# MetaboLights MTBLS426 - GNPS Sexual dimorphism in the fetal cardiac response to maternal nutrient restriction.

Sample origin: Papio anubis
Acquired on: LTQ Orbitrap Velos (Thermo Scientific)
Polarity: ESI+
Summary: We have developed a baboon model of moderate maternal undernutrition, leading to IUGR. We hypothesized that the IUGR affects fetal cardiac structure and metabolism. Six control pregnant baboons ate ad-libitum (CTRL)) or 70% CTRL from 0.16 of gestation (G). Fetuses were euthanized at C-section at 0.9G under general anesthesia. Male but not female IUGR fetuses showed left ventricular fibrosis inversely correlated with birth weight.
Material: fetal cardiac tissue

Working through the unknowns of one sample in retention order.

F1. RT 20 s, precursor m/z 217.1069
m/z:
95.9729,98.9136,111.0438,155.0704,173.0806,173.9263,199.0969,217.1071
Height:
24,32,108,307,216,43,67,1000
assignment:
-,-,C6H7O2+,C8H11O3+,C8H13O4+,-,C10H15O4+,C10H17O5+ (precursor)
Which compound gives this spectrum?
Tentative composition C10H17O5+. The call may need more than this one scan.
Chance of each structure: bis(2-hydroxyethyl) hexanedioate, O=C(CCCCC(=O)OCCO)OCCO as [M+H-H2O]+: 10%; Lactone G (AA-DEG), O=C1CCCCC(=O)OCCOCCO1 as [M+H]+: 10%; 6-[2-(2-hydroxyethoxy)ethoxy]-6-oxohexanoic acid, O=C(O)CCCCC(=O)OCCOCCO as [M+H-H2O]+: 7%; other: 73%

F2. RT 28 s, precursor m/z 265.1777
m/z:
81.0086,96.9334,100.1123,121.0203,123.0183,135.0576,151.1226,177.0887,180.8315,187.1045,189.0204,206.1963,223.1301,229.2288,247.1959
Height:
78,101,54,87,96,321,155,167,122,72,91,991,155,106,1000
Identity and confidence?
Precursor loses C3H6 to 223.1301. By mass alone: 100.1123 C6H14N+.

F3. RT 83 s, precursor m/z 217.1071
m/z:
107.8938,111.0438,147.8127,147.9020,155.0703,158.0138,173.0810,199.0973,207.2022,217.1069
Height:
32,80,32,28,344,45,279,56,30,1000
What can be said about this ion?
Precursor loses H2O to 199.0973. Candidate ion formulas, none certain: C10H17O5+ (score 0.89, explains 64%). The first would be C10H16O5 as [M+H]+. Under C10H17O5+: fragments: 199.0973 C10H15O4+, 173.0810 C8H13O4+, 155.0703 C8H11O3+, 111.0438 C6H7O2+.

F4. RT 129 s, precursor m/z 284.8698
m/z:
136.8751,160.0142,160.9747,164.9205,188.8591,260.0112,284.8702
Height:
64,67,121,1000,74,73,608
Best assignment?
Likely inorganic or metal-containing ion.

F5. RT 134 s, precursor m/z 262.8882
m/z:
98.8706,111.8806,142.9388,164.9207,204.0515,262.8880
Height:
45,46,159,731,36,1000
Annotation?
Likely inorganic or metal-containing ion.

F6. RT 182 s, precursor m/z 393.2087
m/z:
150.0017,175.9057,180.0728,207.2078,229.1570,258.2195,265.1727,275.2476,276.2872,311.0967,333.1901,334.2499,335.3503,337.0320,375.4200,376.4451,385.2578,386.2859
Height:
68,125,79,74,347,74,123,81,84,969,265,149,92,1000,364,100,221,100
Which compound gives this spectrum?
Tentative composition C16H34NaO9+. This ion alone may not settle the call. Much of the strong signal is not assigned to this ion.

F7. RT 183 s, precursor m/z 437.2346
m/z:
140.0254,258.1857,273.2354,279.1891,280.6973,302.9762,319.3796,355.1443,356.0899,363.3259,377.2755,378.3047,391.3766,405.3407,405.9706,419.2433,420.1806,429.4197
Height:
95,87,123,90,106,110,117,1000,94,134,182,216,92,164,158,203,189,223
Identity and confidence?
Tentative composition C18H38NaO10+. This ion alone may not settle the call. Much of the strong signal is not assigned to this ion.

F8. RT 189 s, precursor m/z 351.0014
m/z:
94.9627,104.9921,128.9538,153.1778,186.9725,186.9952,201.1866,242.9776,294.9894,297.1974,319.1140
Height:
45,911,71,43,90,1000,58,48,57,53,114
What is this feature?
Probably not a sample metabolite as such: salt cluster ion, C8H12O8Na5+.

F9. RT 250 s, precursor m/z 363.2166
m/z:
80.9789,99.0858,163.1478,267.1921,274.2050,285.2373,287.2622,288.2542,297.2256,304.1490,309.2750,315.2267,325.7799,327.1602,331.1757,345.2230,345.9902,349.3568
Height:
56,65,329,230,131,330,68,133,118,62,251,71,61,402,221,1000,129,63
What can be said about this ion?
The ion is C21H31O5+. A better scan would help confirm this. Much of the strong signal is not assigned to this ion.

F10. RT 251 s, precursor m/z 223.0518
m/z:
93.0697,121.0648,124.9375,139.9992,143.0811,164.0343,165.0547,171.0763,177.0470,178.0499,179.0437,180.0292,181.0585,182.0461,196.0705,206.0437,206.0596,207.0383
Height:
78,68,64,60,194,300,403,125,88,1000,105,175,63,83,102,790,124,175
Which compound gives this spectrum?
The ion is C12H12ClO2+. A better scan would help confirm this. Much of the strong signal is not assigned to this ion.

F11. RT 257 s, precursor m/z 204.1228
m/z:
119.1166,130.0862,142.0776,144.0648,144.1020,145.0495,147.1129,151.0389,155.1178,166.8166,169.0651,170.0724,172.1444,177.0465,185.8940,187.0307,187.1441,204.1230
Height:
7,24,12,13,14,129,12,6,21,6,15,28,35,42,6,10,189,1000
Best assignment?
Tentative composition C9H18NO4+. A better scan would help confirm this.

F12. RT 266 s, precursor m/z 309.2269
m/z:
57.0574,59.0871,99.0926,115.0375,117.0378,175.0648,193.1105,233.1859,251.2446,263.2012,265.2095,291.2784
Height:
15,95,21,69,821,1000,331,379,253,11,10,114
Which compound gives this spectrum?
The ion is C15H33O6+. A better scan would help confirm this. Much of the strong signal is not assigned to this ion.

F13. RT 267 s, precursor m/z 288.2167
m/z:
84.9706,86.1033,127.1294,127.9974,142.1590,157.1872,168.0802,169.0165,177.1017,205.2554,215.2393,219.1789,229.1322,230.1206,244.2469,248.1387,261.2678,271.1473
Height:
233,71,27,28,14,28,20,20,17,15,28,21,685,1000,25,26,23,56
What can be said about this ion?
The ion is C15H30NO4+. A better scan would help confirm this. Much of the strong signal is not assigned to this ion.

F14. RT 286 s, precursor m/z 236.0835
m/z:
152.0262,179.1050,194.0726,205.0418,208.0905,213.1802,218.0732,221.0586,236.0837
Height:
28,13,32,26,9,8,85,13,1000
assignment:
C8H7ClN+,-,C11H13ClN+,C12H10ClO+,-,-,C13H13ClN+,-,C13H15ClNO+ (precursor)
What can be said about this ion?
Tentative composition C13H15ClNO+.
Chance of each structure: Cyclohexanone, 2-(2-chlorophenyl)-6-hydroxy-2-(methylamino), CNC1(c2ccccc2Cl)CCCC(O)C1=O as [M+H-H2O]+: 8%; CN=C(c1ccccc1Cl)C1(O)CC=CC1 as [M+H]+ (in silico): 3%; other: 89%

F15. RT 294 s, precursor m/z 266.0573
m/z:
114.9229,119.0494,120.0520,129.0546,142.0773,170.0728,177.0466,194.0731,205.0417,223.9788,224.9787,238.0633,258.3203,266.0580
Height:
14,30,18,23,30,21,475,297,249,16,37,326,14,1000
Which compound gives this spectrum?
Precursor loses CO to 238.0633. Candidate ion formulas, none certain: C13H13ClNO3+ (score 0.46, explains 81%).

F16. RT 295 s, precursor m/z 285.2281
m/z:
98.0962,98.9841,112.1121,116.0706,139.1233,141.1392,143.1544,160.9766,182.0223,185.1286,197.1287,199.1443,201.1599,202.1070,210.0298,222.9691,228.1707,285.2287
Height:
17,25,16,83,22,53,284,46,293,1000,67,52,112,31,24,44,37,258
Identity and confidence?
By mass alone: 143.1544 C8H19N2+, 141.1392 C8H17N2+, 116.0706 C5H10NO2+. Candidate ion formulas, none certain: C14H29N4O2+ (score 0.18, explains 70%).

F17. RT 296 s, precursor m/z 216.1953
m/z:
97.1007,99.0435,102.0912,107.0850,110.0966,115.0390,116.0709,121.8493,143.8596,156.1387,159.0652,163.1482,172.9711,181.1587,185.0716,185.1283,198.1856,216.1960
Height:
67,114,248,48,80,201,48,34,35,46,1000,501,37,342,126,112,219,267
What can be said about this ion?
The ion is C12H26NO2+.

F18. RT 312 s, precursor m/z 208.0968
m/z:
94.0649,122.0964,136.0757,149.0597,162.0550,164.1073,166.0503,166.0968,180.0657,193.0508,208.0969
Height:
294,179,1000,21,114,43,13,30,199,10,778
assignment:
C6H8N+,C8H12N+,C8H10NO+,-,C9H8NO2+,C10H14NO+,-,-,C9H10NO3+,-,C11H14NO3+ (precursor)
What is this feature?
[M+H]+ of C11H13NO3; best candidate, uncertain: ethyl 4-acetamidobenzoate, CCOC(=O)c1ccc(NC(C)=O)cc1.
Chance of each structure for C11H13NO3 [M+H]+: ethyl 4-acetamidobenzoate, CCOC(=O)c1ccc(NC(C)=O)cc1: 70%; other: 30%

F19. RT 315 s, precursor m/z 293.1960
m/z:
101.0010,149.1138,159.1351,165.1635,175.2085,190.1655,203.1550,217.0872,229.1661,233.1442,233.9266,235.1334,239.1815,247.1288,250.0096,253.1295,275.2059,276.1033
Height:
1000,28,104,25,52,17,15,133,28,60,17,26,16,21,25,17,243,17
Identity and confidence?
Tentative composition C14H29O6+. A better scan would help confirm this. Much of the strong signal is not assigned to this ion.

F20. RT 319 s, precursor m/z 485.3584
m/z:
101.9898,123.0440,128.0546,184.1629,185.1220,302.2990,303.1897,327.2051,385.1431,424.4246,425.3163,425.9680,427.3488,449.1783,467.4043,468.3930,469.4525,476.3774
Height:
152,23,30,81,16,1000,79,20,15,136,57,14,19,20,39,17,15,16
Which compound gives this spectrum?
The ion is C26H49N2O6+. A better scan would help confirm this.

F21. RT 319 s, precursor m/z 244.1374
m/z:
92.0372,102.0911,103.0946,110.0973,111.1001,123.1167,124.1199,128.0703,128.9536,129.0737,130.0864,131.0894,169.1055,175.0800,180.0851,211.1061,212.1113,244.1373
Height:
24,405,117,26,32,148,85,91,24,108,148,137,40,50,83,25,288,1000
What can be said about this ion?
Precursor loses CH4O to 212.1113. By mass alone: 130.0864 C6H12NO2+, 123.1167 C9H15+.

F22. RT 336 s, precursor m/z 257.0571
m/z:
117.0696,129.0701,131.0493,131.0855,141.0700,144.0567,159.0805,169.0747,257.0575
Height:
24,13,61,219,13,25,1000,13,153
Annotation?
Precursor loses H3PO4 to 159.0805. Candidate ion formulas, none certain: C11H14O5P+ (score 0.59, explains 95%); C12H14ClO4+ (score 0.31, explains 95%); C13H14KO3+ (score 0.09, explains 95%). The first would be C11H13O5P as [M+H]+. Under C11H14O5P+: fragment formulas: 159.0805 C11H11O+, 131.0855 C10H11+, 131.0493 C9H7O+.

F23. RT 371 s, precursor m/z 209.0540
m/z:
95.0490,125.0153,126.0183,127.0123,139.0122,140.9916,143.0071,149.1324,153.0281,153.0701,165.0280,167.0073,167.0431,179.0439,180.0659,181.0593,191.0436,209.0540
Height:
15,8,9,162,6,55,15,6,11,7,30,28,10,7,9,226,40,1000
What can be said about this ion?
Precursor loses H2O to 191.0436, CO to 181.0593, C3H6 to 167.0073, C5H8 to 140.9916. Candidate ion formulas, none certain: C9H12ClF2O+ (score 0.88, explains 83%). Under C9H12ClF2O+: main product ions: 191.0436 C9H10ClF2+, 181.0593 C8H12ClF2+, 167.0431 C7H10ClF2+, 167.0073 C6H6ClF2O+, 165.0280 C7H8ClF2+, 153.0281 C6H8ClF2+, 143.0071 C4H6ClF2O+, 140.9916 C4H4ClF2O+, 127.0123 C4H6ClF2+, 95.0490 C6H7O+.

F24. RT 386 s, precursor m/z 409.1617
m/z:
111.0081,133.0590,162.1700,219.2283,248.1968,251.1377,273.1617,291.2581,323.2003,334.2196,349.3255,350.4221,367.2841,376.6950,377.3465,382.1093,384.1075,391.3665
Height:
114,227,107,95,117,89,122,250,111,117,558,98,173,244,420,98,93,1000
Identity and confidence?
By mass alone: 111.0081 C5H3O3+.

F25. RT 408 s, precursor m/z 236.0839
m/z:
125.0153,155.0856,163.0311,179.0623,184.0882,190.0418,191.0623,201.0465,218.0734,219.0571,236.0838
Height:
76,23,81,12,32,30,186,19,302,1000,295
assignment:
C7H6Cl+,-,C10H8Cl+,-,-,-,C12H12Cl+,-,C13H13ClN+,C13H12ClO+,C13H15ClNO+ (precursor)
Which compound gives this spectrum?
Tentative composition C13H15ClNO+.
